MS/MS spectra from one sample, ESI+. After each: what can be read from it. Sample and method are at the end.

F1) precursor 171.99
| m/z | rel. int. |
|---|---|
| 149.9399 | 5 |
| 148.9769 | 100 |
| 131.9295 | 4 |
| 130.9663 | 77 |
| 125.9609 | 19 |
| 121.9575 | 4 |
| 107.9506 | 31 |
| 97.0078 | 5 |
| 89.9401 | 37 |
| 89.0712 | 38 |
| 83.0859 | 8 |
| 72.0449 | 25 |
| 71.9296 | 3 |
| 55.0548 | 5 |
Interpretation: Likely inorganic or metal-containing ion. Confidence 0.80. Observed at 232 s.

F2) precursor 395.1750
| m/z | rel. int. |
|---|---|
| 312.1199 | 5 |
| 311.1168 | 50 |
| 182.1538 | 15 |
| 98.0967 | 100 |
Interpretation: Small ions: 98.0967 C6H12N+. No formula scored well. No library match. Observed at 234 s.

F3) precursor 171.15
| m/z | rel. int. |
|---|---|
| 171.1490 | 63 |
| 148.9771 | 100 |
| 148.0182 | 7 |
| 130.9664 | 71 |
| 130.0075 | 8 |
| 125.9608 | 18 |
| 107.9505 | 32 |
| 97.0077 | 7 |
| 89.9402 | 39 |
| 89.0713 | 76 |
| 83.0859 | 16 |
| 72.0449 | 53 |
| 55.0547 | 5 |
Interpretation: Small ions: 89.0713 C3H9N2O+, 83.0859 C6H11+, 72.0449 C3H6NO+. No formula scored well. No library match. Observed at 233 s.

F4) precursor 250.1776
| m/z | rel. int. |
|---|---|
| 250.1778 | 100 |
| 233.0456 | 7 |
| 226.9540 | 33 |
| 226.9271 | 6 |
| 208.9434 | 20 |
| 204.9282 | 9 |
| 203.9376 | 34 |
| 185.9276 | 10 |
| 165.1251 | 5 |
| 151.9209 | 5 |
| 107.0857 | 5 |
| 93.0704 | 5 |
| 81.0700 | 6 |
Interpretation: Likely inorganic or metal-containing ion. This scan alone may not settle the call. Confidence 0.78. Observed at 234 s.

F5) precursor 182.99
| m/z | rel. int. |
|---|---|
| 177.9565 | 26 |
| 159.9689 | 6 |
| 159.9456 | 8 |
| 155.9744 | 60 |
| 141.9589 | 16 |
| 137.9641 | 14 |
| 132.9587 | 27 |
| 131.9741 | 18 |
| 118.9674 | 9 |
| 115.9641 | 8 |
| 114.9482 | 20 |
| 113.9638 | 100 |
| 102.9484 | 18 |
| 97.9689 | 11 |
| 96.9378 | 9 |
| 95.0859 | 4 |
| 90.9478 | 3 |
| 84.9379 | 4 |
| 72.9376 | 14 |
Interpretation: Likely inorganic or metal-containing ion. Confidence 0.80. Observed at 234 s.

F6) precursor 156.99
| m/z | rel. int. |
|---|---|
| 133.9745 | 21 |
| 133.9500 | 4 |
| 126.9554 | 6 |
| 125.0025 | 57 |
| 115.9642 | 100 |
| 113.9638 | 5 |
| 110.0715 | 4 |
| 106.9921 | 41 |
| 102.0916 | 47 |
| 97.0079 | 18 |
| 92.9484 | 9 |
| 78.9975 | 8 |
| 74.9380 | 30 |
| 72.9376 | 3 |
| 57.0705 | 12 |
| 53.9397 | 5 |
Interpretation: No formula scored well. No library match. Observed at 233 s.

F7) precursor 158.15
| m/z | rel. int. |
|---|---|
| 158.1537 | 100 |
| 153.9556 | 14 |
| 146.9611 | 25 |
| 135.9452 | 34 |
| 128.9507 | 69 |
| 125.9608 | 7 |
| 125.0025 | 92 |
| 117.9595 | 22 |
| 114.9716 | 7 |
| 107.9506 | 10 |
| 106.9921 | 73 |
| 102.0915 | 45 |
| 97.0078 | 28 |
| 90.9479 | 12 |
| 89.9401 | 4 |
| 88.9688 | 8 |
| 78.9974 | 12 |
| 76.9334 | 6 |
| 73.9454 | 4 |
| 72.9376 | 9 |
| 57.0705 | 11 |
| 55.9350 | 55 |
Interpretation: No formula scored well. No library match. Observed at 232 s.

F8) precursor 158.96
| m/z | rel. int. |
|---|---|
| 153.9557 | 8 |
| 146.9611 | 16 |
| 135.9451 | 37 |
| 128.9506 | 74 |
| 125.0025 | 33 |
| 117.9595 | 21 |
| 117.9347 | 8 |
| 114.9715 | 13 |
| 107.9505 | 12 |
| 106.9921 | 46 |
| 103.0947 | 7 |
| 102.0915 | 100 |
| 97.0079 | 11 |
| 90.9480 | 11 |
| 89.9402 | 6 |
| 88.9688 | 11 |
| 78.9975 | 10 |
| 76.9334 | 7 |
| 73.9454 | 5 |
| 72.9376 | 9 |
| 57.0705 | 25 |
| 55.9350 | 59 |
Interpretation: Likely inorganic or metal-containing ion. Confidence 0.80. Observed at 234 s.

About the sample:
Organism or sample type: Euphorbiaceae
Mass spectrometer: Q-Exactive Plus
Preparation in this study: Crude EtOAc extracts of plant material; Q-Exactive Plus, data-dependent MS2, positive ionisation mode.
Method: Q-Exactive Plus, ddMS2, positive mode
Material: plant crude extract
Extract: ethyl acetate
Setting: New Caledonia
Data set: New Caledonian Euphorbiaceae part1
